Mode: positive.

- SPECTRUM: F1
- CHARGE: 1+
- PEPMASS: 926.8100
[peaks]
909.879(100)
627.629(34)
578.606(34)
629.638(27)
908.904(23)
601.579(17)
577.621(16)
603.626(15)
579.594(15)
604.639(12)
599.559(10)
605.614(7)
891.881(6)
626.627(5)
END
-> Tentative composition C59H106NO6+. The selected precursor is its M+2 isotope peak. Retention time: 27.8 min.

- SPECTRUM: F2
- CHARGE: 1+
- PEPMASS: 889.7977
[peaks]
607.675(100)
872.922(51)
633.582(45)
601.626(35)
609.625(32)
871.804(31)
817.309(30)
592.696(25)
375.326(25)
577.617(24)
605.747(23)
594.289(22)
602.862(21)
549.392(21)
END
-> Tentative composition C55H105N2O6+. This ion alone may not settle the call. Retention time: 27.8 min.

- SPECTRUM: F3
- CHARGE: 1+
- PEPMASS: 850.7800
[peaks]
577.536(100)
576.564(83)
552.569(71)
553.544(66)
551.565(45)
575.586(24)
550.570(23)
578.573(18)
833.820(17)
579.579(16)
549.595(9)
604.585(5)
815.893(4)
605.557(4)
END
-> Tentative composition C53H102NO6+. The selected precursor is its M+2 isotope peak. Retention time: 27.8 min.

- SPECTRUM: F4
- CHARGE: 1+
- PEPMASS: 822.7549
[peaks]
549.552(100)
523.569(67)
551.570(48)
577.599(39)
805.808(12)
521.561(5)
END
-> Tentative composition C51H100NO6+. A better scan would help confirm this. Retention time: 27.8 min.

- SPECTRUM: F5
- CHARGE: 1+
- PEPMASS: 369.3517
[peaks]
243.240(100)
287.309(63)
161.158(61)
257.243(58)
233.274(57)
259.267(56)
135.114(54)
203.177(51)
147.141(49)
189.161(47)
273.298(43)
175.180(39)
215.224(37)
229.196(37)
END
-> Tentative composition C27H45+. A better scan would help confirm this. Some main peaks are unassigned, so the spectrum may be mixed. Retention time: 27.9 min.

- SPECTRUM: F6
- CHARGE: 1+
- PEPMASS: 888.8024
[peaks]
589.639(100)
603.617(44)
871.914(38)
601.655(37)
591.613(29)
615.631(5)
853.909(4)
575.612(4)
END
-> The ion is C56H106NO6+. A better scan would help confirm this. Retention time: 27.9 min.

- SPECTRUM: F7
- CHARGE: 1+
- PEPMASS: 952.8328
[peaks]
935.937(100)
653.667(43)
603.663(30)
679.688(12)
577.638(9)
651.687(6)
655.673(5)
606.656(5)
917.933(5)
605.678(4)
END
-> Tentative composition C61H110NO6+. A better scan would help confirm this. Some main peaks are unassigned, so the spectrum may be mixed. Retention time: 28.0 min.

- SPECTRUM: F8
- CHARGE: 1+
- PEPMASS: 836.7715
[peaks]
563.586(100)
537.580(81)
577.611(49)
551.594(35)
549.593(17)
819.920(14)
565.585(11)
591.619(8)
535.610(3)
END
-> Tentative composition C52H102NO6+. A better scan would help confirm this. Retention time: 28.0 min.

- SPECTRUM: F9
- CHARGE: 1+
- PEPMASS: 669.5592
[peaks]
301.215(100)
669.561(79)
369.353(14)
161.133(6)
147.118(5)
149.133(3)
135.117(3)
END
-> A weak lead: CE 18:3, C45H74O2, [M+Na]+. (p = 0.55). Retention time: 28.1 min.
Peak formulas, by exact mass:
  147.118 = C11H15+
  161.133 = C12H17+
  301.215 = C18H30NaO2+
  369.353 = C27H45+
  669.561 = precursor

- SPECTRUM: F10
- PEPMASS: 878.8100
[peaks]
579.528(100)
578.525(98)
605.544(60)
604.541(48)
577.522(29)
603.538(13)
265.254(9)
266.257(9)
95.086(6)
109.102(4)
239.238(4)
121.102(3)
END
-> The ion is C55H106NO6+. The selected precursor is its M+2 isotope peak. Retention time: 28.1 min.

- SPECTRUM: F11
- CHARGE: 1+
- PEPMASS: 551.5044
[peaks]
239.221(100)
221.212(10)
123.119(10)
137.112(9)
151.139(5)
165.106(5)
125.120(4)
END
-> The ion is C35H67O4+. A better scan would help confirm this. Retention time: 28.2 min.

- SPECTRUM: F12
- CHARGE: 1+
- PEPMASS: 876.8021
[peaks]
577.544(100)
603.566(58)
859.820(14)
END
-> The ion is C55H106NO6+. A better scan would help confirm this. (p = 0.98). Retention time: 28.2 min.

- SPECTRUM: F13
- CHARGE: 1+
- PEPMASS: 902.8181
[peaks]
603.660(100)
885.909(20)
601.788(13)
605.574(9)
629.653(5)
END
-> The ion is C57H108NO6+. A better scan would help confirm this. Retention time: 28.2 min.

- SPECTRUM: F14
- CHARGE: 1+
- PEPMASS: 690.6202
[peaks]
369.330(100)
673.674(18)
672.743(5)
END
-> Tentative composition C47H80NO2+. A better scan would help confirm this. Some main peaks are unassigned, so the spectrum may be mixed. Retention time: 28.2 min.

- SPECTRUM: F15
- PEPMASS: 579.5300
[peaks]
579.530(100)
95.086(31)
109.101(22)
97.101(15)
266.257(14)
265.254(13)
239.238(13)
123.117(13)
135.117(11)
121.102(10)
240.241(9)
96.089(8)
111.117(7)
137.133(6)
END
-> Small ions: 137.133 C10H17+, 135.117 C10H15+, 123.117 C9H15+, 121.102 C9H13+, 111.117 C8H15+, 109.101 C8H13+, 97.101 C7H13+, 95.086 C7H11+. Retention time: 28.2 min.

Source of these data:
Instrument: LTQ Velos ETD
Study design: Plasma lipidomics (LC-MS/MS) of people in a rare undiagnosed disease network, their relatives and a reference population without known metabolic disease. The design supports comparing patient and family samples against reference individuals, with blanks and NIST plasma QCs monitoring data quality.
Method: LC-MS/MS lipidomics positive mode
Run type: pooled QC
Title: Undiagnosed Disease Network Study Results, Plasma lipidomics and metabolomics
